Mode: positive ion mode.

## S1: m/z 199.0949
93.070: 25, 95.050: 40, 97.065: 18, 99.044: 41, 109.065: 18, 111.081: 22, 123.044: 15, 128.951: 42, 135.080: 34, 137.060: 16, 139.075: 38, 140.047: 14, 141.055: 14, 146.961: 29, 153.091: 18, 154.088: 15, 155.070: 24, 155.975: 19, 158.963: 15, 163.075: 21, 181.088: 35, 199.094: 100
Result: Neutral losses: 2 H2O to 163.075. Small ions: 155.070 C8H11O3+, 141.055 C7H9O3+, 135.080 C9H11O+, 123.044 C7H7O2+, 111.081 C7H11O+, 109.065 C7H9O+, 99.044 C5H7O2+, 97.065 C6H9O+, 95.050 C6H7O+. It comes off at 0.6 min.

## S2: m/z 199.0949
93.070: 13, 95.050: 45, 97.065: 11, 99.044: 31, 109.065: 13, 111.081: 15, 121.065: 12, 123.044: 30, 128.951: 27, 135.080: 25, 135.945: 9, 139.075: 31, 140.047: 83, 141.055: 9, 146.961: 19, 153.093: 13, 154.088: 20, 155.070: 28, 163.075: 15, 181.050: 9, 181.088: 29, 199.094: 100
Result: Neutral losses: 2 H2O to 163.075. Small ions: 155.070 C8H11O3+, 141.055 C7H9O3+, 135.080 C9H11O+, 123.044 C7H7O2+, 121.065 C8H9O+, 111.081 C7H11O+, 109.065 C7H9O+, 99.044 C5H7O2+, 97.065 C6H9O+, 95.050 C6H7O+. It comes off at 0.7 min.

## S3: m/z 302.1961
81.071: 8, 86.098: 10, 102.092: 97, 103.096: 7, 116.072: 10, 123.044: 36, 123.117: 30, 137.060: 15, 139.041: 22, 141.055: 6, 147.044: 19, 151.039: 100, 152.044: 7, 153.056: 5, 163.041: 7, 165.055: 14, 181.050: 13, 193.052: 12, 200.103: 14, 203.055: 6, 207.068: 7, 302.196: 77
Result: Tentatively CC1(C)CC(OC(=O)CCC(=O)O)CC(C)(C)N1CCO (C15H27NO5, [M+H]+). It comes off at 0.7 min.
Peak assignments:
  302.196 C15H28NO5+ precursor
  165.055 C9H9O3+ (C6H19NO2 lost)
  151.039 C8H7O3+ (C7H21NO2 lost)
  147.044 C9H7O2+ (C6H21NO3 lost)
  141.055 C7H9O3+ (C8H19NO2 lost)
  137.060 C8H9O2+ (C7H19NO3 lost)
  123.117 C9H15+ (C6H13NO5 lost)
  123.044 C7H7O2+ (C8H21NO3 lost)
  102.092 C5H12NO+
Possible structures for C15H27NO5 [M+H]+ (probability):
  CC1(C)CC(OC(=O)CCC(=O)O)CC(C)(C)N1CCO: 68%
  something else: 32%

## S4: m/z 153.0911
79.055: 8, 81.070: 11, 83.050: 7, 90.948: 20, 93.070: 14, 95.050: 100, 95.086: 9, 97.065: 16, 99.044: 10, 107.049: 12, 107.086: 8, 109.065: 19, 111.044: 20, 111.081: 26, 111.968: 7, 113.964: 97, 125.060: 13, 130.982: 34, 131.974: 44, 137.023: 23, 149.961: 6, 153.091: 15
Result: Ion C9H13O2+, likely [M+H]+ of C9H12O2; structure open. It comes off at 0.7 min.
Peak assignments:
  153.091 C9H13O2+ precursor
  125.060 C7H9O2+ (C2H4 lost)
  111.081 C7H11O+ (C2H2O lost)
  111.044 C6H7O2+ (C3H6 lost)
  109.065 C7H9O+ (C2H4O lost)
  107.086 C8H11+ (CH2O2 lost)
  107.049 C7H7O+ (C2H6O lost)
  99.044 C5H7O2+ (C4H6 lost)
  97.065 C6H9O+ (C3H4O lost)
  95.086 C7H11+ (C2H2O2 lost)
  95.050 C6H7O+ (C3H6O lost)
  93.070 C7H9+ (C2H4O2 lost)
  83.050 C5H7O+ (C4H6O lost)
  81.070 C6H9+ (C3H4O2 lost)
  79.055 C6H7+ (C3H6O2 lost)

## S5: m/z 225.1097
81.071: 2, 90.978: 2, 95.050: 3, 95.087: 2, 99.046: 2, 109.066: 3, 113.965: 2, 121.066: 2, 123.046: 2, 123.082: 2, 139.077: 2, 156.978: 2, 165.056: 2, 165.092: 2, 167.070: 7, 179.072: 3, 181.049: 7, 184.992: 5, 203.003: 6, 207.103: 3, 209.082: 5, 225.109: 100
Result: Tentative composition C10H18NaO4+. A better scan would help confirm this. It comes off at 0.7 min.

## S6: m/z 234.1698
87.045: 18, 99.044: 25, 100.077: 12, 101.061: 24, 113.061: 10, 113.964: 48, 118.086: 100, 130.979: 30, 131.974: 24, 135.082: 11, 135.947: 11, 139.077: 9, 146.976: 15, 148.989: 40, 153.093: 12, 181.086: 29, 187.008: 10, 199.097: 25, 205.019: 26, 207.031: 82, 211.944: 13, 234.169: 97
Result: Tentative composition C11H24NO4+. A better scan would help confirm this. Some main peaks are unassigned, so the spectrum may be mixed. It comes off at 0.7 min.

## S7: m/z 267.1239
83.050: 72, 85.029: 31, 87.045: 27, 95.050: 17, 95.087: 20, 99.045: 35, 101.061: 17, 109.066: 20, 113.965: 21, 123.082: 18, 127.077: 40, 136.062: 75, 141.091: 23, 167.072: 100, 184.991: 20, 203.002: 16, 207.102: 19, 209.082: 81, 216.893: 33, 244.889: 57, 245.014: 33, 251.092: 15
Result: Small ions: 141.091 C8H13O2+, 83.050 C5H7O+. It comes off at 0.7 min.

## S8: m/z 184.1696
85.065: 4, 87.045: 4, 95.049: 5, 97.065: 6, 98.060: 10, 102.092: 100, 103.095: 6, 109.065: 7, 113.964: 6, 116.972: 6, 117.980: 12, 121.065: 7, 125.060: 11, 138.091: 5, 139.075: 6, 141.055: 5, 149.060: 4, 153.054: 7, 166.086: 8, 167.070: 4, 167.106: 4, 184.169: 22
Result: Ion C11H22NO+, likely [M+H]+ of C11H21NO; structure open. It comes off at 0.7 min.
Peak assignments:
  184.169 C11H22NO+ precursor
  102.092 C5H12NO+ (C6H10 lost)
  98.060 C5H8NO+ (C6H14 lost)
  97.065 C6H9O+ (C5H13N lost)
  95.049 C6H7O+ (C5H15N lost)
  85.065 C5H9O+ (C6H13N lost)

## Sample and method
Source given for the study: environmental samples
MS platform: Q Exactive
Setting: roommates apartment
Extract: 50% ethanol swab
Material: surface swab
Project: MS Human Habitat Group 4
